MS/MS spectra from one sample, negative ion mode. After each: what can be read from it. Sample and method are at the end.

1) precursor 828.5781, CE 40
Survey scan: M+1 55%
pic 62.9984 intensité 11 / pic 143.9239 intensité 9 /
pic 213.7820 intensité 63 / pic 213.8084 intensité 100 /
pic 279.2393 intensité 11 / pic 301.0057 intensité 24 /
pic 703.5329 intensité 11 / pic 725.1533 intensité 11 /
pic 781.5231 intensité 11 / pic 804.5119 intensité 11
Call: Ion formula probably C45H83NO10P-. Much of the strong signal is not assigned to this ion. It comes off at 643 s.

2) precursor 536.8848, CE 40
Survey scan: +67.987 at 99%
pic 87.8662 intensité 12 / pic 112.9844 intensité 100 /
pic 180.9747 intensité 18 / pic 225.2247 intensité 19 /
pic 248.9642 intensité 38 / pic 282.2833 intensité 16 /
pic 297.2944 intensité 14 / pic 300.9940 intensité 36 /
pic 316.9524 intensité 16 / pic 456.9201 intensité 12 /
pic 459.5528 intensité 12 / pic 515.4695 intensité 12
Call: Reads as inorganic or metal-containing ion. (p = 0.80). It comes off at 643 s.

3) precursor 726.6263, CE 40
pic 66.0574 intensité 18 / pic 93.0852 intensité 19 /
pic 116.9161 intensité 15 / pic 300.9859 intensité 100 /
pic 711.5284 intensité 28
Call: Ion formula probably C43H84NO7-. This ion alone may not settle the call. Much of the strong signal is not assigned to this ion. The spectrum may be mixed. It comes off at 644 s.

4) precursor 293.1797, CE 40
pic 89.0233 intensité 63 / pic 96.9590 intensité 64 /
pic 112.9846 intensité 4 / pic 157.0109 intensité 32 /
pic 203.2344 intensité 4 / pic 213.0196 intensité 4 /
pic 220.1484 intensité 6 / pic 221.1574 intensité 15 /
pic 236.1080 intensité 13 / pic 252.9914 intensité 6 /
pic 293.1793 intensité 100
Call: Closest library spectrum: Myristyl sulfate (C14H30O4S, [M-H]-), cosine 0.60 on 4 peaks; too weak to name it. Formula candidates: C14H29O4S- 0.73. The first would be C14H30O4S as [M-H]-. Under C14H29O4S-: peaks explained: 221.1574 C11H25O2S-, 96.9590 HO4S-, 89.0233 C3H5O3-. The spectrum may be mixed. It comes off at 645 s.

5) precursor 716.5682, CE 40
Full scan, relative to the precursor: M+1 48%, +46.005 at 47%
pic 59.0126 intensité 100 C2H3O2- / pic 71.0127 intensité 43 C3H3O2- /
pic 78.9579 intensité 27 / pic 85.0287 intensité 8 C4H5O2- /
pic 89.0232 intensité 57 C3H5O3- / pic 101.0231 intensité 24 C4H5O3- /
pic 113.0244 intensité 19 C5H5O3- / pic 119.0339 intensité 36 C4H7O4- /
pic 123.8501 intensité 6 / pic 145.8811 intensité 5 /
pic 152.9947 intensité 28 / pic 179.0575 intensité 20 C9H9NO3-• /
pic 215.9012 intensité 19 / pic 215.9277 intensité 36 /
pic 225.2233 intensité 10 / pic 255.2327 intensité 83 /
pic 265.7565 intensité 6 / pic 300.9955 intensité 13 /
pic 340.9876 intensité 6 / pic 460.2877 intensité 6 C23H42NO8- /
pic 536.5151 intensité 22 C38H66N- / pic 554.5170 intensité 12
Call: Likely the lipid HexCer 34:0;O3 (C40H79NO9, [M-H]-). (p = 0.85). It comes off at 646 s.

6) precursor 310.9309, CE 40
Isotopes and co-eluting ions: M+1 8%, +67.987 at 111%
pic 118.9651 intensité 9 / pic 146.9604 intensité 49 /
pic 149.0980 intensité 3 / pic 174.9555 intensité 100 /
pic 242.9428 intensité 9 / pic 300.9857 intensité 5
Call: Reads as inorganic or metal-containing ion. (p = 0.80). It comes off at 646 s.

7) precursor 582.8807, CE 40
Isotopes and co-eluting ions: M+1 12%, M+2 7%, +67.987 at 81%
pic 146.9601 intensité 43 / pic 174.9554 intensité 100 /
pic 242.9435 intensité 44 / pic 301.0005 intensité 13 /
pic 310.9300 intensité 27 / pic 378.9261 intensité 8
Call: Reads as inorganic or metal-containing ion. (p = 0.80). It comes off at 646 s.

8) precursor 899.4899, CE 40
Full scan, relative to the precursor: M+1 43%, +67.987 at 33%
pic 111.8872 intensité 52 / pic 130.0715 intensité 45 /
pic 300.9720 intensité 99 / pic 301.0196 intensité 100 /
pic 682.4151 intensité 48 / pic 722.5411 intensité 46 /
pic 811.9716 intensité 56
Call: Likely the lipid PI 34:3 (C43H77O13P, [M-H+HCOONa]-). This ion alone may not settle the call. (p = 0.78). It comes off at 647 s.

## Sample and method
Source: Triticum aestivum
Instrument: Thermo Q Exactive HF-X Orbitrap
Material: grain
Extract: 80% methanol
Strain: Zhengmai 7698
Method: negative polarity, C18
Sample: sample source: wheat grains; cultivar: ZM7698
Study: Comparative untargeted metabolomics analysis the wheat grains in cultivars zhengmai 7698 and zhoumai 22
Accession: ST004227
